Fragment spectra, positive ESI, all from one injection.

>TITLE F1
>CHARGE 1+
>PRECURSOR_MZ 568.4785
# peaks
555.0902;20, 488.3607;66, 331.9481;22, 205.1441;20, 192.2325;20, 133.0851;32
125.1320;32 C9H17+, 111.1162;43 C8H15+, 99.1164;27 C7H15+, 89.0591;76, 87.0436;38 C4H7O2+, 85.1008;100 C6H13+
71.0851;69 C5H11+, 57.0699;49 C4H9+
Interpretation: Ion C30H66NO8+, likely [M+NH4]+ of C30H62O8; structure open. Estimated probability 0.75. Observed at 642 s.
Candidates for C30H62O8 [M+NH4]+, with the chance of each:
- CCCCCCCCCCCCCCCCOCCOCCOCCOCCOCCOCCOCCO (0.44)
- CCCCCCCCOCCOCCOCCOCCOCCOCCOCCOCCCCCCCC (0.06)
- none of these (0.50)

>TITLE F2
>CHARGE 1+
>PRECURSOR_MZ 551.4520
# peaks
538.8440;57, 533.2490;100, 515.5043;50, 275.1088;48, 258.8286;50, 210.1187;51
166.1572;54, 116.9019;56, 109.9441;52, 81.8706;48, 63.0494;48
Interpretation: Best ion formula, uncertain: C30H63O8+. This scan alone may not settle the call. Observed at 645 s.

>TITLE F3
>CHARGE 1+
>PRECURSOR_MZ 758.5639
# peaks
283.2621;100 C18H35O2+, 177.1116;5 C8H17O4+, 147.1010;4, 133.0853;23, 125.1319;4, 117.0904;3
111.1162;7 C8H15+, 103.0749;4, 97.1005;4, 89.0591;26 C4H9O2+, 87.0435;5 C4H7O2+, 85.1007;22 C6H13+
71.0850;22 C5H11+, 57.0695;9 C4H9+
Interpretation: Tentatively CCCCCCCCCCCCCCCC(=O)OCCOCCOCCOCCOCCOCCOCCOCCOCCOCCOCCO or a related isomer (C38H76O13, [M+NH4]+). Estimated probability 0.66. Observed at 646 s.
Candidates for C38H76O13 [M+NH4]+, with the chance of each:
- CCCCCCCCCCCCCCCC(=O)OCCOCCOCCOCCOCCOCCOCCOCCOCCOCCOCCO (0.66)
- none of these (0.34)

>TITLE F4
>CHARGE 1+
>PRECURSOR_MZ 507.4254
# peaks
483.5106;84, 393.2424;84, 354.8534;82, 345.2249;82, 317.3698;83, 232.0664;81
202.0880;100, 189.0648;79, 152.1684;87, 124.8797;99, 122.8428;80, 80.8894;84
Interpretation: Best ion formula, uncertain: C28H59O7+. This scan alone may not settle the call. Observed at 647 s.

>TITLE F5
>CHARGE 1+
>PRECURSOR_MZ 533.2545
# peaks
533.2523;100 precursor, 517.2491;6, 516.2451;35, 515.2421;76 C33H31N4O2+ (loss of H2O), 505.2599;4
Interpretation: Best ion formula, uncertain: C33H33N4O3+. Estimated probability 0.60. Observed at 648 s.

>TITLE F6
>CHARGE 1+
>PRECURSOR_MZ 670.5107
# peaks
646.1829;7, 283.2624;100 C18H35O2+, 177.1110;8 C8H17O4+, 147.1009;8 C7H15O3+, 144.1076;5, 133.0855;23
131.1058;10 C7H15O2+, 111.1161;10 C8H15+, 97.1004;9 C7H13+, 89.0592;23 C4H9O2+, 85.1006;33 C6H13+, 71.0850;29 C5H11+
59.0491;5 C3H7O+, 57.0698;16 C4H9+
Interpretation: Likely CCCCCCCCCCCCCCCC(=O)OCCOCCOCCOCCOCCOCCOCCOCCOCCO or a close isomer (C34H68O11, [M+NH4]+). Likely class: Fatty Acyls. Estimated probability 0.71. Observed at 648 s.
Candidates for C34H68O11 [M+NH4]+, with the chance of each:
- CCCCCCCCCCCCCCCC(=O)OCCOCCOCCOCCOCCOCCOCCOCCOCCO (0.71)
- none of these (0.29)

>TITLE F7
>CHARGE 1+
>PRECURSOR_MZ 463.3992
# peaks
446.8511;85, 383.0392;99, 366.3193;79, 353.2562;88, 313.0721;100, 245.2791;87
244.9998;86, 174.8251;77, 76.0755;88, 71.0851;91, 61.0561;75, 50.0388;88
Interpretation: Best ion formula, uncertain: C26H55O6+. This ion alone may not settle the call. Observed at 650 s.

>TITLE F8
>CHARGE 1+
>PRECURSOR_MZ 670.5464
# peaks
147.1007;19 C7H15O3+, 133.0854;40, 131.1061;17 C7H15O2+, 125.1320;21 C9H17+, 111.1160;30 C8H15+, 103.0747;16 C5H11O2+
99.1162;16 C7H15+, 97.1006;18 C7H13+, 89.0590;59, 85.1006;100 C6H13+, 71.0850;97 C5H11+, 69.0698;12 C5H9+
59.0492;11 C3H7O+, 57.0695;40 C4H9+
Interpretation: Ion C35H76NO10+, likely [M+NH4]+ of C35H72O10; structure open. Likely class: Organooxygen compounds. Estimated probability 0.94. Observed at 650 s.
Candidates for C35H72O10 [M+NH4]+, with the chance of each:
- CCCCCCCCCCCCOCC(C)OCC(C)OCC(C)OCC(C)OCC(C)OCCOCCOCCOCCO (0.07)
- CCCCCCCCCCCCOCCOCCOCCOCCOCCOCCOCCOCCOCCOCCCCC (0.07)
- CCCCCCCCCCCCOCCOCCOCCOCCOC(C)COC(C)COC(C)COC(C)COC(C)CO (0.05)
- CCCCCCCCCCCCOCCOCCOCCOCCOCCOCCOCCOCCOCCOCC(C)CC (0.05)
- none of these (0.76)

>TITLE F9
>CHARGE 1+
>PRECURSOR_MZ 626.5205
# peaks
147.1010;22 C7H15O3+, 133.0854;33, 131.1061;17 C7H15O2+, 125.1321;18 C9H17+, 113.1319;15 C8H17+, 111.1164;33 C8H15+
103.0749;25 C5H11O2+, 99.1162;15 C7H15+, 97.1007;20 C7H13+, 89.0592;50, 85.1007;100 C6H13+, 71.0851;95 C5H11+
69.0696;13 C5H9+, 57.0695;49 C4H9+
Interpretation: Tentatively CCCCCCCCCCCCCCOCC(C)OCC(C)OCC(C)OCCOCCOCCOCCOCCO or a related isomer (C33H68O9, [M+NH4]+). Likely class: Organooxygen compounds. Estimated probability 0.52. Observed at 653 s.
Candidates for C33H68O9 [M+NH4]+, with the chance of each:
- CCCCCCCCCCCCCOCC(C)OCC(C)OCC(C)OCC(C)OCCOCCOCCOCCO (0.22)
- CCCCCCCCCCCCCCOCC(C)OCC(C)OCC(C)OCCOCCOCCOCCOCCO (0.07)
- CCCCCCCCCCCCOCC(C)OCC(C)OCC(C)OCC(C)OCC(C)OCCOCCOCCO (0.04)
- none of these (0.67)

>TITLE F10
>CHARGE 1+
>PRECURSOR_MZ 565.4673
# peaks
521.2532;29, 503.2386;42, 452.6706;8, 310.2808;100, 309.2778;56 C20H37O2+, 306.2092;12
274.8271;8, 234.0942;8, 133.0851;12, 111.1163;15 C8H15+, 89.0592;21, 85.1007;27 C6H13+
71.0851;39 C5H11+, 57.0699;25 C4H9+
Interpretation: Composition C31H65O8+; not identified further. Likely class: Organooxygen compounds. This scan alone may not settle the call. Estimated probability 0.94. Observed at 655 s.

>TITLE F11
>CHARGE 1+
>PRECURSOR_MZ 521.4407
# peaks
283.2618;9 C18H35O2+, 147.1010;12 C7H15O3+, 125.1319;11 C9H17+, 111.1163;23 C8H15+, 103.0748;25 C5H11O2+, 99.1162;8 C7H15+
97.1006;16 C7H13+, 89.0592;29, 85.1007;98 C6H13+, 83.0849;12 C6H11+, 71.0851;100 C5H11+, 69.0694;15 C5H9+
59.0487;17 C3H7O+, 57.0695;53 C4H9+
Interpretation: Best ion formula, uncertain: C29H61O7+. Estimated probability 0.77. Observed at 661 s.

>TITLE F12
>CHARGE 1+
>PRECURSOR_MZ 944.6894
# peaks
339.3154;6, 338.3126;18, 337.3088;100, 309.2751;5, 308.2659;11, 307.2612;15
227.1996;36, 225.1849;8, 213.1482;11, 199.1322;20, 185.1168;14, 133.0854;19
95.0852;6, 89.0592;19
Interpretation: Small ions: 95.0852 C7H11+, 89.0592 C4H9O2+. Possible markers: 89.0592 (polyethylene glycol unit). No formula scored well. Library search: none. Observed at 670 s.

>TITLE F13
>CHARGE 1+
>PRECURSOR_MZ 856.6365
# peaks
337.3087;100 C22H41O2+, 227.1996;24 C14H27O2+, 227.1643;4, 225.1843;11 C14H25O2+, 213.1478;15 C12H21O3+, 199.1321;22 C11H19O3+
185.1165;17 C10H17O3+, 133.0854;17, 89.0591;16 C4H9O2+
Interpretation: Likely CCCCCCCCCCCC(=O)OCCOCCOCCOCCOCCOCCOCCOCCOCCOCCOCCOC(=O)CCCCCCCCC or a close isomer (C44H86O14, [M+NH4]+). This scan alone may not settle the call. Estimated probability 0.70. Observed at 671 s.
Candidates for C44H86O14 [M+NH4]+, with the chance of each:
- CCCCCCCCCCCC(=O)OCCOCCOCCOCCOCCOCCOCCOCCOCCOCCOCCOC(=O)CCCCCCCCC (0.70)
- none of these (0.30)

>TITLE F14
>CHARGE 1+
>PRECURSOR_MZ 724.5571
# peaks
622.8821;6, 617.6697;6, 500.2668;6, 374.9397;6, 362.7307;6, 337.3088;100 C22H41O2+
287.3500;6, 281.9992;5, 110.1255;6, 106.8599;5, 89.0594;5, 75.0026;5
74.9327;6, 50.9635;5
Interpretation: Best ion formula, uncertain: C38H78NO11+. This ion alone may not settle the call. Estimated probability 0.69. Observed at 672 s.

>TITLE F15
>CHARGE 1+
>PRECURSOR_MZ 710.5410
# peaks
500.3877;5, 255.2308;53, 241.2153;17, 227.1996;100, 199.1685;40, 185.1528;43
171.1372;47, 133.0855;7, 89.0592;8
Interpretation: Small ions: 171.1372 C10H19O2+, 89.0592 C4H9O2+. Tentative formulas, best first: C37H76NO11+ (score 0.48, explains 81%). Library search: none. Observed at 677 s.

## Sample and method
Source given for the study: environmental samples
Instrument: LTQ Orbitrap Elite
Setting: surf zone
Method: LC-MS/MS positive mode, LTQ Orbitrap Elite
Extract: PPL solid-phase extraction
Material: seawater or river water
Latitude and longitude as deposited: 32.63 N, 117.14 W
Title: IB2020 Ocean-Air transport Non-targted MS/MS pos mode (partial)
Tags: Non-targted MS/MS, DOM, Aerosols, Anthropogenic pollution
